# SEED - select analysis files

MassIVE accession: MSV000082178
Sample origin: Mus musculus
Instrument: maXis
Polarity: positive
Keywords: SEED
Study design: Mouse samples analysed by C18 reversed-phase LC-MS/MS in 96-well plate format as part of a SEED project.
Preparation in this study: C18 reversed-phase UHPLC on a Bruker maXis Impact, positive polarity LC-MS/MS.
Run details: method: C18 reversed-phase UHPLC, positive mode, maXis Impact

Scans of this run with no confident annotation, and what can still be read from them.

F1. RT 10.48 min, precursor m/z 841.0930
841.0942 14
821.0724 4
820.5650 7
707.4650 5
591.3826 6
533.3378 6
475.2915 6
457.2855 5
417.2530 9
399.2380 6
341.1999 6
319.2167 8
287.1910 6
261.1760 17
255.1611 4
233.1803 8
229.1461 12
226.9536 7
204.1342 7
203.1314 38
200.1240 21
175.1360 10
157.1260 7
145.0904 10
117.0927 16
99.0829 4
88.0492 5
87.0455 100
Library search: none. Formula: undetermined. Small ions: 117.0927 C6H13O2+, 87.0455 C4H7O2+.

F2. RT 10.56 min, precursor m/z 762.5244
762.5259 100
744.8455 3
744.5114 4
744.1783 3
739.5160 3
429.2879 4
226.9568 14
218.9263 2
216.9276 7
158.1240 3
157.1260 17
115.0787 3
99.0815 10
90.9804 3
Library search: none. Formula: undetermined. Losses from the precursor: H2O to 744.5114. Small ions: 99.0815 C6H11O+.

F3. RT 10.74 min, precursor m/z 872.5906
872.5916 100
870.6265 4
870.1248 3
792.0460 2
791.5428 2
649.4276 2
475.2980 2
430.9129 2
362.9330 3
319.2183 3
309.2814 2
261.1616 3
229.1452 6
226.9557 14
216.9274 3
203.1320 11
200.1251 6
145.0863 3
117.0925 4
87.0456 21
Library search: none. Formula: undetermined. Small ions: 117.0925 C6H13O2+, 87.0456 C4H7O2+.

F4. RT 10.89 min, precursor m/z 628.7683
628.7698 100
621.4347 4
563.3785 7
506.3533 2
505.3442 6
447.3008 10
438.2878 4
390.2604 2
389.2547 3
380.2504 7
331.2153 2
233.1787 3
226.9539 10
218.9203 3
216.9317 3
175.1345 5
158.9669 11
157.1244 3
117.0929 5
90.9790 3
Likely inorganic or metal-containing ion. A better scan would help confirm this.

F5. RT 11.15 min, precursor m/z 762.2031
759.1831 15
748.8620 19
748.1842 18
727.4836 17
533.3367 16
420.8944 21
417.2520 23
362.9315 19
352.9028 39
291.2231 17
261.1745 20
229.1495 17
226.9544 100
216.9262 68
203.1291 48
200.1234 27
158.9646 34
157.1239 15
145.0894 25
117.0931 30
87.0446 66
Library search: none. Formula: undetermined. Small ions: 157.1239 C9H17O2+, 87.0446 C4H7O2+.

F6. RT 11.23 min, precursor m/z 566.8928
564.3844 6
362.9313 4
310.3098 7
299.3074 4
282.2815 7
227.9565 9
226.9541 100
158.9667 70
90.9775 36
Likely inorganic or metal-containing ion.

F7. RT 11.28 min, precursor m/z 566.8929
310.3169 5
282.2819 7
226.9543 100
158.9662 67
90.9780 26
Likely inorganic or metal-containing ion.

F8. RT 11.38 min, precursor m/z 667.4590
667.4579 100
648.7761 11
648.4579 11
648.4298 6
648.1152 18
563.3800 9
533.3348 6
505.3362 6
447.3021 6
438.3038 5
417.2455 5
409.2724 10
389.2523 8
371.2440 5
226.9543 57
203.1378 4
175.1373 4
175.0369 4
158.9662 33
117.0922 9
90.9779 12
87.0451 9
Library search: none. Formula: undetermined. Small ions: 117.0922 C6H13O2+, 87.0451 C4H7O2+.
